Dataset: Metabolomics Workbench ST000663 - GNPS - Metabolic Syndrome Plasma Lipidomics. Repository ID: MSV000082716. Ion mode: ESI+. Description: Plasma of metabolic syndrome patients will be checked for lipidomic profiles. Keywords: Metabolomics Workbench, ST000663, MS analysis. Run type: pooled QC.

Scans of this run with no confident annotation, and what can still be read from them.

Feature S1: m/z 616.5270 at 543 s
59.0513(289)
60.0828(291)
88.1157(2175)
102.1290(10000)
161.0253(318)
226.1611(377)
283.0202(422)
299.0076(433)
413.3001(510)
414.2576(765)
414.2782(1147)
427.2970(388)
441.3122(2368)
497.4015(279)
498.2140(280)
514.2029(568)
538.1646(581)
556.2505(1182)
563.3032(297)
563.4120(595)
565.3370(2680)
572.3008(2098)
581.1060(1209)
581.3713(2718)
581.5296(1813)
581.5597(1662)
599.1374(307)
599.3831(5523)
Best ion formula, uncertain: C39H70NO4+.

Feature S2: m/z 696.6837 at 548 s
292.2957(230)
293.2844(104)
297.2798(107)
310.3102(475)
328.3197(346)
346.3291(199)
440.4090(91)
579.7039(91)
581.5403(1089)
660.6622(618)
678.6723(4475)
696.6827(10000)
Tentatively the lipid Cer 44:0;O3 (C44H89NO4, [M+H]+).
Fragment ions: 310.3102 C20H40NO+; 328.3197 C20H42NO2+; 346.3291 C20H44NO3+; 660.6622 C44H86NO2+; 678.6723 C44H88NO3+; 696.6827 C44H90NO4+ precursor

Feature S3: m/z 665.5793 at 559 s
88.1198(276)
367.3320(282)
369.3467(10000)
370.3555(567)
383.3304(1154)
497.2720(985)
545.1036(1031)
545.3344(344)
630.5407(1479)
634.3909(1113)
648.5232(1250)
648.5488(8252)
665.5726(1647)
Best ion formula, uncertain: C45H77O3+. This scan alone may not settle the call.

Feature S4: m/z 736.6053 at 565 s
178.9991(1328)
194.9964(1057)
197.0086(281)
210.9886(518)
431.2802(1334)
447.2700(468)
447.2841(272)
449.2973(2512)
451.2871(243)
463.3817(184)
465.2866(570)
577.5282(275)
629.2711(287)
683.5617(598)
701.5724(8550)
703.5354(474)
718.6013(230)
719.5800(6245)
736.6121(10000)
Neutral losses: NH3 to 719.5800, H2O + NH3 to 701.5724.

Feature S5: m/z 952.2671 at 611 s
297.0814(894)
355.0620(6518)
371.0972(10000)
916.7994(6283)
Reads as siloxane background ion. This scan alone may not settle the call.

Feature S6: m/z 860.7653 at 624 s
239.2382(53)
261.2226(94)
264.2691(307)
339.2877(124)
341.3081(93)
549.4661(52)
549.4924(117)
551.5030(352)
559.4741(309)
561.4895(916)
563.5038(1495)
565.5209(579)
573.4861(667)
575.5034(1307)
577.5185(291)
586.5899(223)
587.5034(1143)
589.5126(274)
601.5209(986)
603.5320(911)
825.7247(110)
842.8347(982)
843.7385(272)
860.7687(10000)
Best ion formula, uncertain: C54H102NO6+. This scan alone may not settle the call.
Fragment ions: 261.2226 C18H29O+; 264.2691 C18H34N+; 339.2877 C21H39O3+; 551.5030 C35H67O4+; 559.4741 C36H63O4+; 561.4895 C36H65O4+; 563.5038 C36H67O4+; 565.5209 C36H69O4+; 573.4861 C37H65O4+; 575.5034 C37H67O4+; 577.5185 C37H69O4+; 586.5899 C40H76NO+; 587.5034 C38H67O4+; 601.5209 C39H69O4+; 603.5320 C39H71O4+; 843.7385 C54H99O6+; 860.7687 C54H102NO6+ precursor

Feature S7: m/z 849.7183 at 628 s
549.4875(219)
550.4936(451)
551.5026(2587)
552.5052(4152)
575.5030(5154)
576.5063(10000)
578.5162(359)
Best ion formula, uncertain: C52H97O8+.

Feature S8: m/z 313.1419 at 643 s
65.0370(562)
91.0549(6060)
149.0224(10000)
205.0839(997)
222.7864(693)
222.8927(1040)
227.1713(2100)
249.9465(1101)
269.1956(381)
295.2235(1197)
Formula candidates: C19H21O4+ (42% of fragment height). If right, neutral C19H20O4, [M+H]+. If C19H21O4+: assigned ions: 149.0224 C8H5O3+, 91.0549 C7H7+.

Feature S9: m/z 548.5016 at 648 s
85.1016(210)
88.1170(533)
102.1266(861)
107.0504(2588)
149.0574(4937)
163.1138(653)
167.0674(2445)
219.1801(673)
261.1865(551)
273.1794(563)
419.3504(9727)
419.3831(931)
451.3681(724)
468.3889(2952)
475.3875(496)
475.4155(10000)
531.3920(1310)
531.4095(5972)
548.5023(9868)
Ion formula C35H66NO3+; adduct and structure open. This scan alone may not settle the call.

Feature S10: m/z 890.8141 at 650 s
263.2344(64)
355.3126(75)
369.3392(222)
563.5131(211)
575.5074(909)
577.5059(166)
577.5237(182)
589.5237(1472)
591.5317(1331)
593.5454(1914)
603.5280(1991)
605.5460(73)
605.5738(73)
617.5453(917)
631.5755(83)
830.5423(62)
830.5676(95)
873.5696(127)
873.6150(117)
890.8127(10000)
Ion formula C56H108NO6+; adduct and structure open. This scan alone may not settle the call.

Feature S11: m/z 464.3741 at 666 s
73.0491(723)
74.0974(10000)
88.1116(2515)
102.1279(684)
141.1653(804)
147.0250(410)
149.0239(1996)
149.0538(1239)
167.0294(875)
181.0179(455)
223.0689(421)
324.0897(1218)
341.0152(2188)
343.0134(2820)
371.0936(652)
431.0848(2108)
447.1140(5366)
Best ion formula, uncertain: C28H50NO4+. This scan alone may not settle the call.

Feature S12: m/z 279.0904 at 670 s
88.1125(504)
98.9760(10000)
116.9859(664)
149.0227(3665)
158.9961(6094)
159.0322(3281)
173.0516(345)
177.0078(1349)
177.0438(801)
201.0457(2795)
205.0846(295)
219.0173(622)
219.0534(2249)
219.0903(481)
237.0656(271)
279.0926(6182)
Reads as metal adduct ion.

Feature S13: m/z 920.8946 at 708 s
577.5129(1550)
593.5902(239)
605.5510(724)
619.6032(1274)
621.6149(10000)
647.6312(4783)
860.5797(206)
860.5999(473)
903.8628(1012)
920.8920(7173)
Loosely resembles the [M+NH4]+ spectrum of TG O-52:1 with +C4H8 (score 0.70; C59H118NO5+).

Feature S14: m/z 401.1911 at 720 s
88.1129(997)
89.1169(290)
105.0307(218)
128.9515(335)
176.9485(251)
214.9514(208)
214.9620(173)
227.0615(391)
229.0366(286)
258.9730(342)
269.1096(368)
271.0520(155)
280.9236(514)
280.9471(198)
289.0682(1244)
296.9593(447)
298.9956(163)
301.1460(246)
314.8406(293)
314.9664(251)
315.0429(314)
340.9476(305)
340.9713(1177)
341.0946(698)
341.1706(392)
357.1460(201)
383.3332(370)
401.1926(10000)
Neutral losses: C2H4O2 to 341.1706. By mass alone: 88.1129 C5H14N+.

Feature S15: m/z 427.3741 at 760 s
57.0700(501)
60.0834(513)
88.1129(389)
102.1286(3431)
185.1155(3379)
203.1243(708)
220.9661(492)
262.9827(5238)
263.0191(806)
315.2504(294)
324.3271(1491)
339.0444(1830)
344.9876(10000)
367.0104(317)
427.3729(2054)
Best ion formula, uncertain: C26H51O4+. This spectrum alone may not be enough to confirm it.

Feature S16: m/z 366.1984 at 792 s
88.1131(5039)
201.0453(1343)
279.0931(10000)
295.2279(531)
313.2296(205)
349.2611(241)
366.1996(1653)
Formula candidates: C22H28N3S+ (73% of fragment height). If right, neutral C22H27N3S, [M+H]+. If C22H28N3S+: assigned ions: 279.0931 C17H15N2S+, 88.1131 C5H14N+.

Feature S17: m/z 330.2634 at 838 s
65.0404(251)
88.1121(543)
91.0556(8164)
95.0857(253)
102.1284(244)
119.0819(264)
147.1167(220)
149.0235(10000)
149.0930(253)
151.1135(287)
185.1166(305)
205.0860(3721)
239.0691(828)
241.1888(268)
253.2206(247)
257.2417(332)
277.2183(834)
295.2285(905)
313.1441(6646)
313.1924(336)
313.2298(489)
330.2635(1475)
Best ion formula, uncertain: C18H36NO4+. This spectrum alone may not be enough to confirm it.

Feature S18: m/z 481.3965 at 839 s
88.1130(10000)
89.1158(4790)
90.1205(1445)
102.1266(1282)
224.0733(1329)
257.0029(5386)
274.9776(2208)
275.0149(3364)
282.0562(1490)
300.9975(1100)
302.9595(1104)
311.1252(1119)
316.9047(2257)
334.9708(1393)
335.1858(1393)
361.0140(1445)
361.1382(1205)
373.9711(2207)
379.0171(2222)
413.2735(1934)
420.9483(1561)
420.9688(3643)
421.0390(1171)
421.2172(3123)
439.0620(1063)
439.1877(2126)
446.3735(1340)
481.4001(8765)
By mass alone: 102.1266 C6H16N+, 88.1130 C5H14N+.

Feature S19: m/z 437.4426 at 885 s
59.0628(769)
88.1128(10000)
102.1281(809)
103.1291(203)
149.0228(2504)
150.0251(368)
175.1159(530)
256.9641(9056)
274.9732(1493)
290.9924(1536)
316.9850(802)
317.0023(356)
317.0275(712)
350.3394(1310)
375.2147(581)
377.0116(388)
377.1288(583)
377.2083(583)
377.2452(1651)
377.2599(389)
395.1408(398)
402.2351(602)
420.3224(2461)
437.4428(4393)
By mass alone: 102.1281 C6H16N+, 88.1128 C5H14N+.
